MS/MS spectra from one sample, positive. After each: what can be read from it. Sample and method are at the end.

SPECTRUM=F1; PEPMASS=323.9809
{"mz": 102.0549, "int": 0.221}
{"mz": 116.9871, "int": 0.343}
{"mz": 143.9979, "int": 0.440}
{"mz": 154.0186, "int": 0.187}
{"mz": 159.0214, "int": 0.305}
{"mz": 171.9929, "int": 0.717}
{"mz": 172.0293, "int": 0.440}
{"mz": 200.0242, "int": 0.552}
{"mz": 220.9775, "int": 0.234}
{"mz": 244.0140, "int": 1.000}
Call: Neutral losses: HPO3 to 244.0140. Low-mass fragments fit 102.0549 C4H8NO2+. Retention 65 s. Energy setting: 35.

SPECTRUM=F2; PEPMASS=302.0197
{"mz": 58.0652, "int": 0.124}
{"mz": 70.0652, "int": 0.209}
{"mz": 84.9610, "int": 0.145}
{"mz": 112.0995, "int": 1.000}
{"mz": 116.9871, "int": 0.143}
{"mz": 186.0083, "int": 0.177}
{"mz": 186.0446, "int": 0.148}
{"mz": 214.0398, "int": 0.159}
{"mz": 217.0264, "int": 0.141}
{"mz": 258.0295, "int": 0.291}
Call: Neutral losses: CO2 to 258.0295. Low-mass fragments fit 70.0652 C4H8N+, 58.0652 C3H8N+. Commonly read as 70.0652 (proline immonium), though other structures fit. Retention 88 s. Energy setting: 35.

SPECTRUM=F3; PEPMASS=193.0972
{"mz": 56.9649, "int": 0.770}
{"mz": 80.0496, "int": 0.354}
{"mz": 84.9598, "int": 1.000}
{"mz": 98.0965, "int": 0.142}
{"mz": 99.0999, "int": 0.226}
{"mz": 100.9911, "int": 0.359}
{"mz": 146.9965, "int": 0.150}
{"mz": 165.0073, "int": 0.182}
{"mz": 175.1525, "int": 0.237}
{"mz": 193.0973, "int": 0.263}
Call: Tentative composition C10H13N2O2+. The call may need more than this one scan. Some main peaks are unassigned, so the spectrum may be mixed. The spectrum may be mixed. Retention 80 s. Energy setting: 35.

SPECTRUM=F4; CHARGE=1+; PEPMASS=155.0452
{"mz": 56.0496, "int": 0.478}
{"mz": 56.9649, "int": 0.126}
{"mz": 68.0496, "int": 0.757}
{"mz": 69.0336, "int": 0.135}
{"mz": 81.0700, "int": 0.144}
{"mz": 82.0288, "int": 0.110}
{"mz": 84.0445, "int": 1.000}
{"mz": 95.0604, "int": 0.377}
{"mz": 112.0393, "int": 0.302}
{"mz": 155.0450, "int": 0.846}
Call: C6H7N2O3+; most likely C6H6N2O3 as [M+H]+. No structure assigned. Estimated probability 0.80. Retention 85 s. Energy setting: 35.
Candidates for C6H6N2O3 [M+H]+, with the chance of each: 2-(2,4-dioxo-1H-pyrimidin-5-yl)acetaldehyde, O=CCc1c[nH]c(=O)[nH]c1=O 0.35; 2-(2,4-dioxo-1H-pyrimidin-6-yl)acetaldehyde, O=CCc1cc(=O)[nH]c(=O)[nH]1 0.04; not listed 0.61
Peaks: 56.0496 = C3H6N+ loss of C3HNO3; 68.0496 = C4H6N+ loss of C2HNO3; 69.0336 = C4H5O+ loss of C2H2N2O2; 82.0288 = C4H4NO+ loss of C2H3NO2; 84.0445 = C4H6NO+ loss of C2HNO2; 112.0393 = C5H6NO2+ loss of HNCO; 155.0450 = precursor

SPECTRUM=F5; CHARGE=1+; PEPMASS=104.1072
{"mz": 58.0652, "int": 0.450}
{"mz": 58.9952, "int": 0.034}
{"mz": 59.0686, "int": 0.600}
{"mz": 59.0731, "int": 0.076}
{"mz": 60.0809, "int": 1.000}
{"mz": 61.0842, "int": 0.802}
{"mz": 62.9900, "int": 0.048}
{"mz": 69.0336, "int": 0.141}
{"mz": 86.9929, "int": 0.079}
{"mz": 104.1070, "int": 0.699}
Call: Choline, C[N+](C)(C)CCO; C5H14NO, [M]+. No standard was run. Retention 61 s. Energy setting: 35.

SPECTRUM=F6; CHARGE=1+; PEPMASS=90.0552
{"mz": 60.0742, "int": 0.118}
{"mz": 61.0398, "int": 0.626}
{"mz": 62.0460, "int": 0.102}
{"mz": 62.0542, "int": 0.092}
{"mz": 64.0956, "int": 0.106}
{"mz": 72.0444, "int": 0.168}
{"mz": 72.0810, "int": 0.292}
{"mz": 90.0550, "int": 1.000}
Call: The ion is C3H8NO2+. A better scan would help confirm this. Retention 64 s. Energy setting: 35.

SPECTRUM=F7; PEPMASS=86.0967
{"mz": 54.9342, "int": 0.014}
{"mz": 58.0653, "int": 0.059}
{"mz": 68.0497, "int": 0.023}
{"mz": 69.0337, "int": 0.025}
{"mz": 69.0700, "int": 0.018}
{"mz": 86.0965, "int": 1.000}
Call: C5H12N+; most likely C5H11N as [M+H]+. No structure assigned. Estimated probability 0.86. Retention 86 s. Energy setting: 35.
Candidates for C5H11N [M+H]+, with the chance of each: Piperidine, C1CCNCC1 0.20; 3-methylbutan-1-imine, CC(C)CC=N 0.10; 2-methylbutan-1-imine, CCC(C)C=N 0.04; not listed 0.66
Peaks: 58.0653 = C3H8N+ loss of C2H4; 69.0700 = C5H9+ loss of NH3; 86.0965 = precursor

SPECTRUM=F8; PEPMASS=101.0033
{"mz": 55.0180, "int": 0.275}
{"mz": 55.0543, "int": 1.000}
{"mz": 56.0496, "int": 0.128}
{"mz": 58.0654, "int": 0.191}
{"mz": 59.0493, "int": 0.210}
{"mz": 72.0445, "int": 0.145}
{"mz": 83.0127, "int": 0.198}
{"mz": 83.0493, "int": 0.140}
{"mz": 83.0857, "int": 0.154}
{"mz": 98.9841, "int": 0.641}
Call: Tentative composition C2H6NaOS+. This ion alone may not settle the call. Retention 77 s. Energy setting: 35.

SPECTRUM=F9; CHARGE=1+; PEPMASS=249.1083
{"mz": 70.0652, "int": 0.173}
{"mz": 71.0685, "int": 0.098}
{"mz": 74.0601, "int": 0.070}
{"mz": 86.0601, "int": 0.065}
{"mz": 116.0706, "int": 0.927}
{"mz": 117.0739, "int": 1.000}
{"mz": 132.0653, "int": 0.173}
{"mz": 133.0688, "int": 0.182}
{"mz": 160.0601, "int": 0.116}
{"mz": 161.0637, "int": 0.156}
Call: C9H17N2O6+; most likely C9H16N2O6 as [M+H]+. No structure assigned. Class: Carboxylic acids and derivatives. Estimated probability 0.95. Retention 71 s. Energy setting: 35.
Candidates for C9H16N2O6 [M+H]+, with the chance of each: 2-[2-[bis(carboxymethyl)amino]ethyl-methylamino]acetic acid, CN(CCN(CC(=O)O)CC(=O)O)CC(=O)O 0.30; CC(NCCN(CC(=O)O)CC(=O)O)C(=O)O (in silico) 0.05; CN(CCN(CC(=O)O)CC(=O)O)COC=O 0.04; not listed 0.61
Peaks: 70.0652 = C4H8N+ loss of C5H9NO6; 74.0601 = C3H8NO+ loss of C6H9NO5; 86.0601 = C4H8NO+ loss of C5H9NO5; 116.0706 = C5H10NO2+ loss of C4H7NO4; 132.0653 = C5H10NO3+ loss of C4H7NO3; 160.0601 = C6H10NO4+ loss of C3H7NO2

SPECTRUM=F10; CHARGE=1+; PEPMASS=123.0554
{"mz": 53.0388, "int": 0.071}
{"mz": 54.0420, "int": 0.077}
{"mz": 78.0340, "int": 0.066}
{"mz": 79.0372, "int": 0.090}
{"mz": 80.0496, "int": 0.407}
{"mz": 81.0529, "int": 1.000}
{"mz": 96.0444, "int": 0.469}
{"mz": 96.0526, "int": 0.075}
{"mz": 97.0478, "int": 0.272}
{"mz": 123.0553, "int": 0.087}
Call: The ion is C6H7N2O+. Some main peaks are unassigned, so the spectrum may be mixed. Retention 90 s. Energy setting: 35.

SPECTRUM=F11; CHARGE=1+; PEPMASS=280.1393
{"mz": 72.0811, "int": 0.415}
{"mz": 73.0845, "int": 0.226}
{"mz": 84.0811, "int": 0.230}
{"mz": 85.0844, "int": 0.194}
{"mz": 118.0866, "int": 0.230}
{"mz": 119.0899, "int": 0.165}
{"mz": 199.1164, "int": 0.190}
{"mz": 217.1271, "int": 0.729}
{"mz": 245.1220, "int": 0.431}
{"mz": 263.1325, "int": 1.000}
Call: The ion is C11H22NO7+. This ion alone may not settle the call. Retention 80 s. Energy setting: 35.

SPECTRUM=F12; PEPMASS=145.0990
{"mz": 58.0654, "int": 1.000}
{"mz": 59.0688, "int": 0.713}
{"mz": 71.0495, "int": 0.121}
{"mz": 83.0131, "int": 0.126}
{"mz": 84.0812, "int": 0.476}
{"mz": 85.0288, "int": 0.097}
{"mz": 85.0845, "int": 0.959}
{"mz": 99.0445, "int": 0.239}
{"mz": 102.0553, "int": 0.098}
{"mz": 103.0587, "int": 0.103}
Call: Low-mass fragments fit 102.0553 C4H8NO2+, 99.0445 C5H7O2+, 85.0288 C4H5O2+, 84.0812 C5H10N+, 71.0495 C4H7O+, 58.0654 C3H8N+. Commonly read as 84.0812 (lysine or pipecolate immonium), though other structures fit. The spectrum may be mixed. Retention 70 s. Energy setting: 35.

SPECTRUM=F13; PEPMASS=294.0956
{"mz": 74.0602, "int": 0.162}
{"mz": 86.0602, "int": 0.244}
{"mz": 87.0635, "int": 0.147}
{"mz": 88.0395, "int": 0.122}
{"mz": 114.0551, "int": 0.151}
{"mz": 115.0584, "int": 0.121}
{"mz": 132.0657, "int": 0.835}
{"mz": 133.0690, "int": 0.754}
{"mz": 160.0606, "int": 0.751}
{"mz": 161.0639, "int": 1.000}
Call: Low-mass fragments fit 160.0606 C6H10NO4+, 132.0657 C5H10NO3+, 114.0551 C5H8NO2+, 88.0395 C3H6NO2+, 86.0602 C4H8NO+, 74.0602 C3H8NO+. The spectrum may be mixed. Retention 78 s. Energy setting: 35.

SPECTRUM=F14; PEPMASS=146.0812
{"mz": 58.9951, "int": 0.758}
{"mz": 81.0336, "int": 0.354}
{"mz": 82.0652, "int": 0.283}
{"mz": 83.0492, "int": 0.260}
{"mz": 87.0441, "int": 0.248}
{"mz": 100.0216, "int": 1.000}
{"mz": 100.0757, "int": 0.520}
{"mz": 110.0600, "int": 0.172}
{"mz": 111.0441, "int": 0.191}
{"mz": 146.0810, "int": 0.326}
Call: C6H12NO3+; most likely C6H11NO3 as [M+H]+. No structure assigned. Estimated probability 0.84. The spectrum may be mixed. Retention 87 s. Energy setting: 35.
Peaks: 81.0336 = C5H5O+ loss of CH7NO2; 82.0652 = C5H8N+ loss of CH2O2 + H2O; 83.0492 = C5H7O+ loss of CH5NO2; 87.0441 = C4H7O2+ loss of C2H5NO; 100.0757 = C5H10NO+ loss of CH2O2; 110.0600 = C6H8NO+ loss of 2 H2O; 111.0441 = C6H7O2+ loss of H2O + NH3; 146.0810 = precursor

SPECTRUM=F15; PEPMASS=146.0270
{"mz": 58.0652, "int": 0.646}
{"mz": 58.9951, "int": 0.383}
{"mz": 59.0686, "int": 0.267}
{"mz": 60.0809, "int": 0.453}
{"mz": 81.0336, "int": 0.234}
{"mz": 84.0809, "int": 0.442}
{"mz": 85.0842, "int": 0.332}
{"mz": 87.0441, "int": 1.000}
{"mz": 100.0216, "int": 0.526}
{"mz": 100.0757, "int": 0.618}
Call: C5H8NO2S+; most likely C5H7NO2S as [M+H]+. No structure assigned. Class: Carboxylic acids and derivatives. Estimated probability 0.81. The spectrum may be mixed. Retention 70 s. Energy setting: 35.
Candidates for C5H7NO2S [M+H]+, with the chance of each: 2-methyl-4,5-dihydro-1,3-thiazole-4-carboxylic acid, CC1=NC(C(=O)O)CS1 0.40; 2-(ethynylamino)-3-sulfanylpropanoic acid, C#CNC(CS)C(=O)O 0.03; 2-methyl-5H-1,3-thiazole-2-carboxylic acid, CC1(C(=O)O)N=CCS1 0.03; not listed 0.54
Peaks: 58.0652 = C3H8N+ loss of C2O2S; 58.9951 = C2H3S+ loss of C3H5NO2; 81.0336 = C5H5O+ loss of H3NOS; 87.0441 = C4H7O2+ loss of CHNS; 100.0216 = C4H6NS+ loss of CH2O2

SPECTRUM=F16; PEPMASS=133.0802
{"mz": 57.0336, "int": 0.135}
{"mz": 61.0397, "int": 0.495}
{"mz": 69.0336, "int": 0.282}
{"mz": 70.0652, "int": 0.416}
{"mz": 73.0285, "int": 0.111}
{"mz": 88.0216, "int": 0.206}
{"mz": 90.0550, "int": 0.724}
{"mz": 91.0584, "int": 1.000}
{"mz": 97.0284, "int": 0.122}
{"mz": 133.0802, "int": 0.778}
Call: The ion is C4H10N3O2+. What was isolated is the M+1 isotope of that ion. Retention 62 s. Energy setting: 35.

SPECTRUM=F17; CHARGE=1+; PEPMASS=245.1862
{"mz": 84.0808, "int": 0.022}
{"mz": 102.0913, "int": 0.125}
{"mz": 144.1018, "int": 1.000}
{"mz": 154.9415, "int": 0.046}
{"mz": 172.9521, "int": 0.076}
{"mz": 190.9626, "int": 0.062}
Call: Tentative composition C12H25N2O3+. Class: Carboxylic acids and derivatives. Estimated probability 0.71. Retention 78 s. Energy setting: 35.
Peaks: 102.0913 = C5H12NO+ loss of C7H13NO2; 144.1018 = C7H14NO2+ loss of C5H11NO

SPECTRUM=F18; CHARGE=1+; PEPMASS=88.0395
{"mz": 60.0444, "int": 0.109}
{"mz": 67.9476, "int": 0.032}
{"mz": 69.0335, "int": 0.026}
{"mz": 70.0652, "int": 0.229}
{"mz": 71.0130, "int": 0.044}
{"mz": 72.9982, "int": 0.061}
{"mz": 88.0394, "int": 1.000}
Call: C3H6NO2+; most likely C3H5NO2 as [M+H]+. No structure assigned. Retention 81 s. Energy setting: 35.

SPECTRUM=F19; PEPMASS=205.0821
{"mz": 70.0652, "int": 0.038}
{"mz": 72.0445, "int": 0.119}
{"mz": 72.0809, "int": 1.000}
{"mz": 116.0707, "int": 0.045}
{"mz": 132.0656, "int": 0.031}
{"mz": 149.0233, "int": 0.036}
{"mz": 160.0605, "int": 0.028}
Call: C7H13N2O5+; most likely C7H12N2O5 as [M+H]+. No structure assigned. Class: Carboxylic acids and derivatives. Estimated probability 0.72. The spectrum may be mixed. Retention 66 s. Energy setting: 35.
Peaks: 72.0445 = C3H6NO+ loss of C4H7NO4; 72.0809 = C4H10N+ loss of C3H3NO5; 116.0707 = C5H10NO2+ loss of C2H3NO3

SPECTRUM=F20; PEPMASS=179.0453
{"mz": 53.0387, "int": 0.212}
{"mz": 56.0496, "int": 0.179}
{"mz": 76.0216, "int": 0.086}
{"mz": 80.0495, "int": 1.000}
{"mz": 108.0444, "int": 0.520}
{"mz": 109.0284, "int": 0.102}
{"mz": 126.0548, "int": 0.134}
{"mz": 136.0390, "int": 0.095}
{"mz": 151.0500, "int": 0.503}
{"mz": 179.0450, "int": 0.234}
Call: Tentative composition C8H7N2O3+. Estimated probability 0.78. Retention 85 s. Energy setting: 35.
Candidates for C8H8N2O4 [M+H-H2O]+, with the chance of each: 4-(2,4-dioxo-1H-pyrimidin-5-yl)but-3-enoic acid, O=C(O)CC=Cc1c[nH]c(=O)[nH]c1=O 0.10; not listed 0.90
Peaks: 53.0387 = C4H5+ loss of C4H2N2O3; 80.0495 = C5H6N+ loss of C3HNO3; 108.0444 = C6H6NO+ loss of C2HNO2; 109.0284 = C6H5O2+ loss of C2H2N2O; 136.0390 = C7H6NO2+ loss of HNCO; 151.0500 = C7H7N2O2+ loss of CO; 179.0450 = precursor

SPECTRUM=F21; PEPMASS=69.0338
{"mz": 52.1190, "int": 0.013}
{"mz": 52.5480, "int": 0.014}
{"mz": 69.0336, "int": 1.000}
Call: Tentative composition C4H5O+. May be an in-source fragment. Retention 69 s. Energy setting: 35.

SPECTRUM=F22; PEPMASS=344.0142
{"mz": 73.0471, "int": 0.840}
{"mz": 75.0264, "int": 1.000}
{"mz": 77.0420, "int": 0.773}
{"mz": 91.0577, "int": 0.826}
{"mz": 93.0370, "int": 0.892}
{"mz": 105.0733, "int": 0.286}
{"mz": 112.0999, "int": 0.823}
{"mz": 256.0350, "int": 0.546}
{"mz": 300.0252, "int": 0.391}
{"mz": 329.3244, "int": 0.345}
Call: Neutral losses: CO2 to 300.0252. The spectrum may be mixed. Retention 86 s. Energy setting: 35.

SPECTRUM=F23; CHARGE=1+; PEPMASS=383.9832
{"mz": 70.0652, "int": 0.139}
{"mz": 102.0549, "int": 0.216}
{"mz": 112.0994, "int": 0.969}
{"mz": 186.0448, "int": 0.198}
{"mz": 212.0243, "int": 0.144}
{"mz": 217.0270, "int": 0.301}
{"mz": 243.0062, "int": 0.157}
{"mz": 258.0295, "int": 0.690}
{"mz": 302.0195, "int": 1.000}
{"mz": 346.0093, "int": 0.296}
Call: Low-mass fragments fit 102.0549 C4H8NO2+, 70.0652 C4H8N+. Retention 78 s. Energy setting: 35.

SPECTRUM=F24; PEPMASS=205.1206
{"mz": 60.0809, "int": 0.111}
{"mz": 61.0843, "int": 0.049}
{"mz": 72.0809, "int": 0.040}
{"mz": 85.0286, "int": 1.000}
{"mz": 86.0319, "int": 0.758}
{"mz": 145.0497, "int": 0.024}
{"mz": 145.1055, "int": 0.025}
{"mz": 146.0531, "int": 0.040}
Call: Low-mass fragments fit 85.0286 C4H5O2+, 60.0809 C3H10N+. Commonly read as 85.0286 (the acylcarnitine marker), though other structures fit. The spectrum may be mixed. Retention 83 s. Energy setting: 35.

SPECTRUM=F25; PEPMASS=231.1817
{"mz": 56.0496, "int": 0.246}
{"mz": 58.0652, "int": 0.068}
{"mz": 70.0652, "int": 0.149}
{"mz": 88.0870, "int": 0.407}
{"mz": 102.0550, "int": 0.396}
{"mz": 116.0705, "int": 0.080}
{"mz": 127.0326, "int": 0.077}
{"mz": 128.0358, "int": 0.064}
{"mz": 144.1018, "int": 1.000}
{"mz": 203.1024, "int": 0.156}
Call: Tentative composition C10H23N4O2+. Class: Carboxylic acids and derivatives. Estimated probability 0.65. The spectrum may be mixed. Retention 71 s. Energy setting: 35.
Candidates for C10H22N4O2 [M+H]+, with the chance of each: CCOC(=O)C(N)CCCN(C)C(N)=NC (in silico) 0.08; CC(C)OC(=O)C(N)CCN=C(N)N(C)C 0.06; CCCOC(=O)C(N)CCN=C(N)N(C)C 0.06; CCOC(=O)C(N)CCCNC(=NC)NC (in silico) 0.03; not listed 0.77
Peaks: 56.0496 = C3H6N+ loss of C7H17N3O2; 58.0652 = C3H8N+ loss of C7H15N3O2; 70.0652 = C4H8N+ loss of C6H15N3O2; 88.0870 = C3H10N3+ loss of C7H13NO2; 102.0550 = C4H8NO2+ loss of C6H15N3; 116.0705 = C5H10NO2+ loss of C5H13N3; 144.1018 = C7H14NO2+ loss of C3H9N3

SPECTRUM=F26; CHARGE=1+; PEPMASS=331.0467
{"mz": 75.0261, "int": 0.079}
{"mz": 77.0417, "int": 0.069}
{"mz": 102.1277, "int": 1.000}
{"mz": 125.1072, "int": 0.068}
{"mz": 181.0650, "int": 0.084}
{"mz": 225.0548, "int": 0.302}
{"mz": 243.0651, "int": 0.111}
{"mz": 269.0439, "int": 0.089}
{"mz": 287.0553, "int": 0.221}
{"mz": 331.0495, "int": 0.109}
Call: Low-mass fragments fit 125.1072 C7H13N2+, 102.1277 C6H16N+. The spectrum may be mixed. Retention 93 s. Energy setting: 35.

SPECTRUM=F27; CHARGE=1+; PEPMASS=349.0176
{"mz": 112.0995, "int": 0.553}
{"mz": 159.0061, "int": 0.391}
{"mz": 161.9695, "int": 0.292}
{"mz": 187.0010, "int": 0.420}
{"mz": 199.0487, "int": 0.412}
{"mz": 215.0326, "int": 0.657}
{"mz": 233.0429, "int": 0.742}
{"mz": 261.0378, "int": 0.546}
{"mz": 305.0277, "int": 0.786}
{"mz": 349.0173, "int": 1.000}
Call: Neutral losses: CO2 to 305.0277. Retention 83 s. Energy setting: 35.

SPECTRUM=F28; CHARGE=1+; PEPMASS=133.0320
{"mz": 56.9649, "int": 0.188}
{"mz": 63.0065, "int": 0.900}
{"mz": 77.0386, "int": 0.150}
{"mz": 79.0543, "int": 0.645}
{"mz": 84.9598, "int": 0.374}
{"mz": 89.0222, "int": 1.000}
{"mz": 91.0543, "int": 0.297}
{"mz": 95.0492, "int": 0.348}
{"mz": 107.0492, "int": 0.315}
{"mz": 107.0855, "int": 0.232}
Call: The ion is C5H9O2S+. This ion alone may not settle the call. Some main peaks are unassigned, so the spectrum may be mixed. Retention 80 s. Energy setting: 35.

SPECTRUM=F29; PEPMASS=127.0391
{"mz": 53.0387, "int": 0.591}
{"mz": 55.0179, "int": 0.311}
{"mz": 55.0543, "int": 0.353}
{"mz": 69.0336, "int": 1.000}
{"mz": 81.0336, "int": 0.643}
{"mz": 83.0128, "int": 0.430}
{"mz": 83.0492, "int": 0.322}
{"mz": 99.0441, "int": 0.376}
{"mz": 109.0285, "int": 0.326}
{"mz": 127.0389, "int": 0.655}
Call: Neutral losses: H2O to 109.0285, CO to 99.0441, CH2O2 to 81.0336, C2H2O3 to 53.0387. Low-mass fragments fit 109.0285 C6H5O2+, 99.0441 C5H7O2+, 83.0492 C5H7O+, 83.0128 C4H3O2+, 81.0336 C5H5O+, 69.0336 C4H5O+, 55.0543 C4H7+, 55.0179 C3H3O+, 53.0387 C4H5+. Retention 79 s. Energy setting: 35.

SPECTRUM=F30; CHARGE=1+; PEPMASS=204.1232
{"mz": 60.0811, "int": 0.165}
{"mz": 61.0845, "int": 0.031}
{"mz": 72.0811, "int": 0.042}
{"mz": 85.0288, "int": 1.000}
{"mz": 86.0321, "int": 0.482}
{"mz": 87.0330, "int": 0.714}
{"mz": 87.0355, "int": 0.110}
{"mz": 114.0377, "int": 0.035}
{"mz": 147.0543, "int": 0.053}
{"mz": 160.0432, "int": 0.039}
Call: The ion is C9H18NO4+. Some main peaks are unassigned, so the spectrum may be mixed. Retention 84 s. Energy setting: 35.

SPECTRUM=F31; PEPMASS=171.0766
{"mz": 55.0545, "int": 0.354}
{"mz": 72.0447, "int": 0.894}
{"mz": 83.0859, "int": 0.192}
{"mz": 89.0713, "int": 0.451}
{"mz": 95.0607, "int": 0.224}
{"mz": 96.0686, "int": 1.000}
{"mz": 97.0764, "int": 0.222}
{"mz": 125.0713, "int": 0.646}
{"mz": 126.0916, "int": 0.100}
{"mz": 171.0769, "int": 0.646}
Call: [M+H]+ of C7H10N2O3; best candidate, uncertain: 1-methyl-5-imidazolelactic acid, Cn1cncc1CC(O)C(=O)O. Class: Azoles. Estimated probability 0.62. The spectrum may be mixed. Retention 67 s. Energy setting: 35.
Candidates for C7H10N2O3 [M+H]+, with the chance of each: 1-methyl-5-imidazolelactic acid, Cn1cncc1CC(O)C(=O)O 0.62; 2-hydroxy-3-(1-methylimidazol-4-yl)propanoic acid, Cn1cnc(CC(O)C(=O)O)c1 0.07; not listed 0.31
Peaks: 55.0545 = C4H7+ loss of C3H4N2O3; 72.0447 = C3H6NO+ loss of C4H5NO2; 83.0859 = C6H11+ loss of CN2O3; 89.0713 = C3H9N2O+ loss of C4H2O2; 95.0607 = C5H7N2+ loss of C2H4O3; 97.0764 = C5H9N2+ loss of C2H2O3; 125.0713 = C6H9N2O+ loss of CH2O2; 171.0769 = precursor

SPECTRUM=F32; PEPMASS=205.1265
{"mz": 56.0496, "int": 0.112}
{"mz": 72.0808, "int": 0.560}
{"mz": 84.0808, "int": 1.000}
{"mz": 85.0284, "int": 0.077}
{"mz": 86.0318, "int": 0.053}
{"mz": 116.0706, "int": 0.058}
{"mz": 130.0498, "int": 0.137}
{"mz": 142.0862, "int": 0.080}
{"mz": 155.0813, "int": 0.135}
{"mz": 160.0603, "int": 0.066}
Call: Tentative composition C9H18NO4+. What was isolated is the M+1 isotope of that ion. Estimated probability 0.90. The spectrum may be mixed. Retention 93 s. Energy setting: 35.

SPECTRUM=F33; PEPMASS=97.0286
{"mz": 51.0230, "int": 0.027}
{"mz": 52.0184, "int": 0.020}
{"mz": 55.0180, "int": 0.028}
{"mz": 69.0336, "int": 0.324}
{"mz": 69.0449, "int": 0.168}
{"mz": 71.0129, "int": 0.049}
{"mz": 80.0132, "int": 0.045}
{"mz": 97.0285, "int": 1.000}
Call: C5H5O2+; most likely C5H4O2 as [M+H]+. No structure assigned. Estimated probability 0.86. Retention 62 s. Energy setting: 35.
Candidates for C5H4O2 [M+H]+, with the chance of each: 4-Pyrone, O=c1ccocc1 0.45; C#CC(=O)C=CO (in silico) 0.05; C=COC#CC=O (in silico) 0.03; not listed 0.47
Peaks: 51.0230 = C4H3+ loss of CH2O2; 55.0180 = C3H3O+ loss of C2H2O; 69.0336 = C4H5O+ loss of CO; 71.0129 = C3H3O2+ loss of C2H2; 97.0285 = precursor

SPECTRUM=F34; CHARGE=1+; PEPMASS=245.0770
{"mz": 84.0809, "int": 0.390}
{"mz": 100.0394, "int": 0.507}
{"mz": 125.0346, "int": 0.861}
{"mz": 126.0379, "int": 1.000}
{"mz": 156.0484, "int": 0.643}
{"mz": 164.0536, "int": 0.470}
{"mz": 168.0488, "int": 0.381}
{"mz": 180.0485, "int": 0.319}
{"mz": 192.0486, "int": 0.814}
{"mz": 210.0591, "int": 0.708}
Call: The ion is C9H13N2O6+. Retention 84 s. Energy setting: 35.

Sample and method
MS platform: Thermo Orbitrap ID-X tribrid
Run details: run type: pooled QC; material: Blood (plasma); chromatography: Reversed phase; Thermo Accucore C18 (100 2.1mm, 2.6um)
Dataset: Metabolomics of COVID patients
Accession: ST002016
